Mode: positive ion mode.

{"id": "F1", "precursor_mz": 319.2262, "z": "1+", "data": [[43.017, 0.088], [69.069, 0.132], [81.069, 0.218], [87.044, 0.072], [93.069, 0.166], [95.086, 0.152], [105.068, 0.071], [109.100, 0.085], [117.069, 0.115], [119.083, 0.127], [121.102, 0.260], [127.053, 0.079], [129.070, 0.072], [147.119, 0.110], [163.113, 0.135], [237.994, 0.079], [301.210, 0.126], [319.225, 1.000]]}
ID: Best ion formula, uncertain: C20H31O3+.

{"id": "F2", "precursor_mz": 562.3499, "z": "1+", "data": [[86.096, 0.134, "C5H12N+"], [104.107, 1.000, "C5H14NO+"], [146.981, 0.064, "C2H5NaO4P+"], [379.281, 0.052, "C21H40NaO4+"], [503.274, 0.781, "C23H45NaO8P+ (loss of C3H9N)"], [504.276, 0.069], [562.347, 0.495, "precursor"]]}
ID: Tentatively the lipid LPC 18:0;O (C26H54NO8P, [M+Na]+). Confidence 0.89.

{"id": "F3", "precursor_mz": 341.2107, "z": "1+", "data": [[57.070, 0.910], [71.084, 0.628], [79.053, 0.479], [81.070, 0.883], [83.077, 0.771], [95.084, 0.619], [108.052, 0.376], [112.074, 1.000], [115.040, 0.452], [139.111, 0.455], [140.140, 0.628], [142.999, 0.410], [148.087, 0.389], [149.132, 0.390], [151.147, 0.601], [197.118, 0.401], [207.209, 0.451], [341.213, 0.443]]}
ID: Fragments with one fitting formula: 149.132 C11H17+, 148.087 C8H10N3+, 81.070 C6H9+, 57.070 C4H9+. No confident formula. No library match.

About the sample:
Species: Homo sapiens
Mass spectrometer: 6545 Q-TOF LC/MS
Study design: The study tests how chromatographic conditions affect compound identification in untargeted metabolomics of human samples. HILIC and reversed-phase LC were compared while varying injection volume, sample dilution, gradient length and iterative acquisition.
Run details: dose: 40 uL injection
Data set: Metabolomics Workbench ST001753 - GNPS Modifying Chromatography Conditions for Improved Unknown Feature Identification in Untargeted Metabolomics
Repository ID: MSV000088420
